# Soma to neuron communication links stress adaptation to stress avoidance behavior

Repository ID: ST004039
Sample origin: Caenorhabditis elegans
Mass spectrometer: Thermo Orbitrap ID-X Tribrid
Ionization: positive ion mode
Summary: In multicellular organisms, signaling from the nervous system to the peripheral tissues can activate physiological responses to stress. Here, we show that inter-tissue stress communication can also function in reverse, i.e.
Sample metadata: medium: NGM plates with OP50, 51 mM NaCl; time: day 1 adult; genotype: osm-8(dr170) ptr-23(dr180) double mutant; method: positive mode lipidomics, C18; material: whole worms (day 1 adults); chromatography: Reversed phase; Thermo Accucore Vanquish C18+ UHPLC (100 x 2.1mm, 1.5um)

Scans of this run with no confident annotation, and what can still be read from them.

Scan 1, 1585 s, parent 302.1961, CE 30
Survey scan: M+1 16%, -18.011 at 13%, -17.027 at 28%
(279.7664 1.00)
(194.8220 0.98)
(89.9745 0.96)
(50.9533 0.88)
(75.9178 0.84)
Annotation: Ion formula probably C15H28NO5+. This scan alone may not settle the call. Some main peaks are unassigned, so the spectrum may be mixed.

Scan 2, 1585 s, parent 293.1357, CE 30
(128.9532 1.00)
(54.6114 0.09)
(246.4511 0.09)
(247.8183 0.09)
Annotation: Ion formula probably C14H22NaO5+. This ion alone may not settle the call. Some main peaks are unassigned, so the spectrum may be mixed. The spectrum may be mixed.

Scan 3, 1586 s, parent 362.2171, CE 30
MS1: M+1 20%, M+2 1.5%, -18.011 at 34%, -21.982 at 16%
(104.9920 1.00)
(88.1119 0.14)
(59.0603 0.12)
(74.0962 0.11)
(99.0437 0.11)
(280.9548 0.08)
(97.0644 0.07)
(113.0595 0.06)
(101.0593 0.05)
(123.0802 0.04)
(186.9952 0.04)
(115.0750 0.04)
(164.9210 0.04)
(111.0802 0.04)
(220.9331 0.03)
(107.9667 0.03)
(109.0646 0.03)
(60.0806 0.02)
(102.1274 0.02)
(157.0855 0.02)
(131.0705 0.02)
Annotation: Ion formula probably C17H32NO7+. Some main peaks are unassigned, so the spectrum may be mixed.

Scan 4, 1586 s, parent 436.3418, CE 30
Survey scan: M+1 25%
(149.0234 1.00) (C8H5O3+)
(57.0700 0.25) (C4H9+)
(168.8080 0.21)
(66.2440 0.21)
Annotation: Composition C26H46NO4+; not identified further.
Chance of each structure for C26H42O4 [M+NH4]+: Diisononyl phthalate, CC(C)CCCCCCOC(=O)c1ccccc1C(=O)OCCCCCCC(C)C, p=26%; Octyl decyl phthalate, CCCCCCCCCCOC(=O)c1ccccc1C(=O)OCCCCCCCC, p=4%; Dinonyl phthalate, CCCCCCCCCOC(=O)c1ccccc1C(=O)OCCCCCCCCC, p=3%; something else, p=67%

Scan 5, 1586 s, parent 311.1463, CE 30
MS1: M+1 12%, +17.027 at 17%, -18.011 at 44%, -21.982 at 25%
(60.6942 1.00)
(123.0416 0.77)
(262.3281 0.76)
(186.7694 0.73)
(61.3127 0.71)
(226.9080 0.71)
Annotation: Ion formula probably C14H24NaO6+. This scan alone may not settle the call. Some main peaks are unassigned, so the spectrum may be mixed.

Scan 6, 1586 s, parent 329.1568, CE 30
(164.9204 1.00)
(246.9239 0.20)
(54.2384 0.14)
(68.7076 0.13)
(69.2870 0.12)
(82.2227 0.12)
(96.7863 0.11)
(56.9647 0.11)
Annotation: Ion formula probably C14H26NaO7+. This ion alone may not settle the call. Some main peaks are unassigned, so the spectrum may be mixed. The spectrum may be mixed.

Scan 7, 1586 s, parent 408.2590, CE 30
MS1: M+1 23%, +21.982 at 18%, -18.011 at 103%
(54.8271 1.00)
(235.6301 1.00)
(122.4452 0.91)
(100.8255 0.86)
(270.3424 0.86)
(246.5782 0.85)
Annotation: Composition C19H38NO8+; not identified further. This scan alone may not settle the call. Some main peaks are unassigned, so the spectrum may be mixed.

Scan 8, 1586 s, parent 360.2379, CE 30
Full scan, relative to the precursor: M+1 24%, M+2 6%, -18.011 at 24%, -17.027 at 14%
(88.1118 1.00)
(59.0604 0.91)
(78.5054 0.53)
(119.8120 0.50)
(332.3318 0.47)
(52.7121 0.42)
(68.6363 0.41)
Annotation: Ion formula probably C18H34NO6+. This scan alone may not settle the call. Some main peaks are unassigned, so the spectrum may be mixed.

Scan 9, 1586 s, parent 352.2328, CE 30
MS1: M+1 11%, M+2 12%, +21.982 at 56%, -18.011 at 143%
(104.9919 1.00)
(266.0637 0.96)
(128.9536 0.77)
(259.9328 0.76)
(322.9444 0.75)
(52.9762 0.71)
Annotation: Ion formula probably C16H34NO7+. This ion alone may not settle the call. Some main peaks are unassigned, so the spectrum may be mixed.

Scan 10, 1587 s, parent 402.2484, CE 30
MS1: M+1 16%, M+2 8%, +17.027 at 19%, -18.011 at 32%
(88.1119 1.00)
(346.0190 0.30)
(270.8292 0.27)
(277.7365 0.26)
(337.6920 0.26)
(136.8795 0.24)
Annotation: Ion formula probably C20H36NO7+. This ion alone may not settle the call. Some main peaks are unassigned, so the spectrum may be mixed.

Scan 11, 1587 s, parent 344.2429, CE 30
(88.1121 1.00) (C5H14N+)
(104.9924 0.41)
(73.6307 0.26)
(56.0493 0.25) (C3H6N+)
Annotation: Composition C18H34NO5+; not identified further. This scan alone may not settle the call. The spectrum may be mixed.

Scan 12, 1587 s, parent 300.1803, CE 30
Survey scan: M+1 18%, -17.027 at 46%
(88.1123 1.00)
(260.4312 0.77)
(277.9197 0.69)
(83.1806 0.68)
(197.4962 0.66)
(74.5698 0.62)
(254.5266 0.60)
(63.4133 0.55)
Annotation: Ion formula probably C15H26NO5+. This ion alone may not settle the call. Some main peaks are unassigned, so the spectrum may be mixed.

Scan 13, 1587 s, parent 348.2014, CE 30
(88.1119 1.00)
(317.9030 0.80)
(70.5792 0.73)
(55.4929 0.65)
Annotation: Ion formula probably C16H30NO7+. This ion alone may not settle the call. Some main peaks are unassigned, so the spectrum may be mixed. The spectrum may be mixed.

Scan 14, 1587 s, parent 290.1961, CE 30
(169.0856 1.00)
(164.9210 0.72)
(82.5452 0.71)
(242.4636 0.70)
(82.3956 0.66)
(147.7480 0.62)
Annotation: Ion formula probably C14H28NO5+. This ion alone may not settle the call. Some main peaks are unassigned, so the spectrum may be mixed. The spectrum may be mixed.

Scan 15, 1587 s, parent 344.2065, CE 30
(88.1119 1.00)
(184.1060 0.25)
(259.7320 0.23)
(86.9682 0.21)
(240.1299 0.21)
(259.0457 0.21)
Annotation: Fragments with one fitting formula: 88.1119 C5H14N+. Ranked ion formulas (unconfirmed): C17H30NO6+ (30% of fragment height). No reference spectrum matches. The spectrum may be mixed.

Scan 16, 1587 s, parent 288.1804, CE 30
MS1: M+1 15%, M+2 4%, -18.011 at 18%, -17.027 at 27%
(88.0754 1.00) (C4H10NO+)
(106.0865 0.90) (C4H12NO2+)
(273.3275 0.56)
(148.0067 0.52)
Annotation: Ion formula probably C14H26NO5+.

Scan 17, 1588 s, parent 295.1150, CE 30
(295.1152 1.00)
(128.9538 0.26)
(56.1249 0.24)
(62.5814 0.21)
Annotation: Ion formula probably C13H20NaO6+. This ion alone may not settle the call. The spectrum may be mixed.

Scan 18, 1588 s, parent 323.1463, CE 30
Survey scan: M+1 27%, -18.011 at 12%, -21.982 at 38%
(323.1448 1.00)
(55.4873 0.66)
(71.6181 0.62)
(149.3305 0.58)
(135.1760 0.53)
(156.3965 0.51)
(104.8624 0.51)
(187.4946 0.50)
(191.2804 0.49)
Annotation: Composition C15H24NaO6+; not identified further. This ion alone may not settle the call. Some main peaks are unassigned, so the spectrum may be mixed.

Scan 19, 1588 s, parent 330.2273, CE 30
(88.1120 1.00) (C5H14N+)
(252.8337 0.39)
(74.0962 0.38) (C4H12N+)
(85.9134 0.36)
Annotation: Ion formula probably C17H32NO5+. The spectrum may be mixed.
Chance of each structure for C17H28O5 [M+NH4]+: Arteether, CCOC1OC2OC3(C)CCC4C(C)CCC(C1C)C24OO3, p=26%; something else, p=74%
